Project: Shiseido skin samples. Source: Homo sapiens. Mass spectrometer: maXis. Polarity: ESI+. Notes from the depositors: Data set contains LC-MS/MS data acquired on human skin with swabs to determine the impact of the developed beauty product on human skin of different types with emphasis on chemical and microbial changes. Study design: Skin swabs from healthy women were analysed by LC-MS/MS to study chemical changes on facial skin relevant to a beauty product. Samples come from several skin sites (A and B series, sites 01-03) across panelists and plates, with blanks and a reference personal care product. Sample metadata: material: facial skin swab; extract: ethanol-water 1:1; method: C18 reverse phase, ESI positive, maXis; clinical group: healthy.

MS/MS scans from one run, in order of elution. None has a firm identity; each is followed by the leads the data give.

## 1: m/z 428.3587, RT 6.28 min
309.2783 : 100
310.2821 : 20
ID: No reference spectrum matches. No formula scored well.

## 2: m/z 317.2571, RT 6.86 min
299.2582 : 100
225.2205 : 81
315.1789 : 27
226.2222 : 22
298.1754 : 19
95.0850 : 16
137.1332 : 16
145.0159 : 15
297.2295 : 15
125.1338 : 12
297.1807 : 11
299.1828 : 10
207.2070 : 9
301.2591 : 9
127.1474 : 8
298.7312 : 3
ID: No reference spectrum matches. No formula scored well. Small ions: 137.1332 C10H17+, 127.1474 C9H19+, 125.1338 C9H17+.

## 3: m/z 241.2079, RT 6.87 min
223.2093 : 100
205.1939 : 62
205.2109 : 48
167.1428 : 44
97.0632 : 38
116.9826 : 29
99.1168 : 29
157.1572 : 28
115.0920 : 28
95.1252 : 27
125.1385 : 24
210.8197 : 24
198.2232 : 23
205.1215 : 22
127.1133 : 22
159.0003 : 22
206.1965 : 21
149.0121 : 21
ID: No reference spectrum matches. No formula scored well.

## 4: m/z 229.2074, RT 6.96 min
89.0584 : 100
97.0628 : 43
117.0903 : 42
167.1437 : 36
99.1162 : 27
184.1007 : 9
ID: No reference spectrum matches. No formula scored well.

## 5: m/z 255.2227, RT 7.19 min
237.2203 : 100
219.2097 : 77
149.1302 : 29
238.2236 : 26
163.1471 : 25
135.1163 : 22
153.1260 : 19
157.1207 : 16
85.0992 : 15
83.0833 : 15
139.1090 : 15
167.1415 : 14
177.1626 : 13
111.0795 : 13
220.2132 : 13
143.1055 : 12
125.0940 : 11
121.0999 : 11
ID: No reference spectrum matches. No formula scored well.

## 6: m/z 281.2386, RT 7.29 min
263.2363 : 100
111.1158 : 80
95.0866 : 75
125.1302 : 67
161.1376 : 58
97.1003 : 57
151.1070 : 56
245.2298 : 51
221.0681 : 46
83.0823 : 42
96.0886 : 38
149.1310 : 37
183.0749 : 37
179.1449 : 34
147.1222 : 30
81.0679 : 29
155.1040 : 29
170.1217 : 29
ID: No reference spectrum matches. No formula scored well.

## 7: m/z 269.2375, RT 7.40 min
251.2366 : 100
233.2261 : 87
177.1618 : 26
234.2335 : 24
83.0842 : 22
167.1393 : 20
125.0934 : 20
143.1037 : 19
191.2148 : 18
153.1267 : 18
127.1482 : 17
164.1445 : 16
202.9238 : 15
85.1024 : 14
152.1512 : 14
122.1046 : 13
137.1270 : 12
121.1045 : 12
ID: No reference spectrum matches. No formula scored well. Small ions: 164.1445 C11H18N+.

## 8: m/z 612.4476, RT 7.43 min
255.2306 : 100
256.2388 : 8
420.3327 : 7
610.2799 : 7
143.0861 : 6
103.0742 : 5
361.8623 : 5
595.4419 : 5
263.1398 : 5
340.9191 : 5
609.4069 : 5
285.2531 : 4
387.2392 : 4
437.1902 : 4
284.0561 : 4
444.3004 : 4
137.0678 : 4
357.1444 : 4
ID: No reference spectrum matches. Formula candidates: C34H62NO8+ (63% of fragment height).

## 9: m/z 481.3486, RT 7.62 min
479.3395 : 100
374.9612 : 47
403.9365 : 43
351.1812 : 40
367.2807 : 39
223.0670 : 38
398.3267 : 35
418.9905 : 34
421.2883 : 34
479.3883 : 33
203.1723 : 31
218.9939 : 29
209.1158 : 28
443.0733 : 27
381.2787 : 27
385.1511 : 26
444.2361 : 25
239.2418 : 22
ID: Tentative composition C26H50NaO6+. This ion alone may not settle the call.

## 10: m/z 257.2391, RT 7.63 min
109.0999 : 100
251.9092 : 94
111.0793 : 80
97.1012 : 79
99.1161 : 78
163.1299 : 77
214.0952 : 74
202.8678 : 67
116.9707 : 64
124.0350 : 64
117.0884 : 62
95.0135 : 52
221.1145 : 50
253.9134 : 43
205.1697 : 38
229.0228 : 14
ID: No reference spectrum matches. No formula scored well.

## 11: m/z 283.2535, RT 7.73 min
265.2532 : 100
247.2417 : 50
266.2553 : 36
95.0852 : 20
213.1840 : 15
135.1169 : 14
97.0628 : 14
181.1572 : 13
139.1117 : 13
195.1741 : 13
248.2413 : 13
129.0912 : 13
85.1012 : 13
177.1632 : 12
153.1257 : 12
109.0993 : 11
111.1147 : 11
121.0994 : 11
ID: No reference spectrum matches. No formula scored well.

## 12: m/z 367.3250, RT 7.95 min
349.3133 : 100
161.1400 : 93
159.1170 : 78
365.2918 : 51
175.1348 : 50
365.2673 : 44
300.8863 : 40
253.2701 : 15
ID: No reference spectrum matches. No formula scored well. Losses from the precursor: H2O to 349.3133. Small ions: 161.1400 C6H17N4O+.

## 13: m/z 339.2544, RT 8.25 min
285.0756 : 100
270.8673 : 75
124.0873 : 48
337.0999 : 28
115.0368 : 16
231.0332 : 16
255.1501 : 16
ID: Tentative composition C18H36NaO4+. This scan alone may not settle the call.

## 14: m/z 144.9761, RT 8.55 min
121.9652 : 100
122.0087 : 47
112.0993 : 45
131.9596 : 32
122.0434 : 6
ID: Reads as inorganic or metal-containing ion. This scan alone may not settle the call. Estimated probability 0.61.

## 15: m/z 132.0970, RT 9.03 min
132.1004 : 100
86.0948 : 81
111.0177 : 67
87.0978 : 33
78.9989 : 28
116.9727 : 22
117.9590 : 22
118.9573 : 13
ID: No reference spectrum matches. No formula scored well.

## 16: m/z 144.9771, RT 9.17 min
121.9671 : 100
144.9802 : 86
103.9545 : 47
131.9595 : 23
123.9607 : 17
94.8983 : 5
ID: Reads as inorganic or metal-containing ion. This scan alone may not settle the call. Estimated probability 0.78.

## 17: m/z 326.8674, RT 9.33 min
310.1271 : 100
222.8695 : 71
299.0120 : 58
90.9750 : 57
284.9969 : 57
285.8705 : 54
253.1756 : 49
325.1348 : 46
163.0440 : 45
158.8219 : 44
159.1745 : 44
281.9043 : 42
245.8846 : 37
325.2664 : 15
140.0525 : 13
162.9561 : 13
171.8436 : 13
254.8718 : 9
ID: Reads as inorganic or metal-containing ion. This scan alone may not settle the call. Estimated probability 0.59.

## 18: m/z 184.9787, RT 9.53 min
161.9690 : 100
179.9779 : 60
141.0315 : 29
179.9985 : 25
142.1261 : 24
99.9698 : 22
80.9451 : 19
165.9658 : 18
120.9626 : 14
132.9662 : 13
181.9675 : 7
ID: Reads as inorganic or metal-containing ion. This scan alone may not settle the call. Estimated probability 0.78.

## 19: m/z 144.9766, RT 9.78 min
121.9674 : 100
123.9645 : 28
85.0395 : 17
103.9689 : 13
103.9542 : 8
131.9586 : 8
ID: Reads as inorganic or metal-containing ion. This scan alone may not settle the call. Estimated probability 0.77.

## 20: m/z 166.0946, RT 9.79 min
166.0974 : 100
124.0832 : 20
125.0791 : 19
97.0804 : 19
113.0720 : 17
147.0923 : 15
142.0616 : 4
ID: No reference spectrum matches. No formula scored well. Losses from the precursor: C2H2O to 124.0832. Small ions: 113.0720 C5H9N2O+.

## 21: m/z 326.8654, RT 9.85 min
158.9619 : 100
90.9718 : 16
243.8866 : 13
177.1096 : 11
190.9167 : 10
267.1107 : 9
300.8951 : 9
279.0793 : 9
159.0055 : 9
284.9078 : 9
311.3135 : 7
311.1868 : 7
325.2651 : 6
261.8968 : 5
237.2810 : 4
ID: Reads as inorganic or metal-containing ion. This scan alone may not settle the call. Estimated probability 0.73.

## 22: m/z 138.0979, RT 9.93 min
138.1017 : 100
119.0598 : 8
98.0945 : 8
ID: Reads as inorganic or metal-containing ion. This scan alone may not settle the call. Estimated probability 0.78.

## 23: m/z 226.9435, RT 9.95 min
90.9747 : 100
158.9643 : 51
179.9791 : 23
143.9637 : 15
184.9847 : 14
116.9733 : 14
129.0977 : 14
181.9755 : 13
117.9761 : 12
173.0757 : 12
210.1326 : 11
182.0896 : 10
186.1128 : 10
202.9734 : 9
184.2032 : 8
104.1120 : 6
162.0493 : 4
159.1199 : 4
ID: Reads as inorganic or metal-containing ion. This scan alone may not settle the call. Estimated probability 0.78.

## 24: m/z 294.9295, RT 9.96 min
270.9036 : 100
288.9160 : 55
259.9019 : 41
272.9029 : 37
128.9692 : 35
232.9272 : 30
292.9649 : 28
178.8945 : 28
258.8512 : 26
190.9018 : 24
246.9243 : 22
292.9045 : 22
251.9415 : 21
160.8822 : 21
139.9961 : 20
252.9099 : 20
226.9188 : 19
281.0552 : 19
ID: Reads as inorganic or metal-containing ion. This scan alone may not settle the call. Estimated probability 0.78.

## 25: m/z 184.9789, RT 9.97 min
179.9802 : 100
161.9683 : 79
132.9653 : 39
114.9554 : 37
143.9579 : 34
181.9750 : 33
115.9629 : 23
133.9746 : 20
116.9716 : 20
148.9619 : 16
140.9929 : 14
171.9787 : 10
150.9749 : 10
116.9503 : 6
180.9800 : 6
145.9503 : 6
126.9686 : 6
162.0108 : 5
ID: Reads as inorganic or metal-containing ion. Estimated probability 0.80.

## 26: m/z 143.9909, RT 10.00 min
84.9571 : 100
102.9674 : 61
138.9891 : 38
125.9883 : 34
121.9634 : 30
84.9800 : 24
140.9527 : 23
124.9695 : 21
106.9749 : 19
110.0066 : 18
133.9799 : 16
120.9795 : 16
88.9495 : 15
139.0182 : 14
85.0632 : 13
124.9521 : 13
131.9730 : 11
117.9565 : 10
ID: Reads as inorganic or metal-containing ion. Estimated probability 0.80.

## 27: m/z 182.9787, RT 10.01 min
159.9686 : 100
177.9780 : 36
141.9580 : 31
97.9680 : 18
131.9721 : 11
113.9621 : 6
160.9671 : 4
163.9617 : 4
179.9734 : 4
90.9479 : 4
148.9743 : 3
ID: Reads as inorganic or metal-containing ion. Estimated probability 0.80.
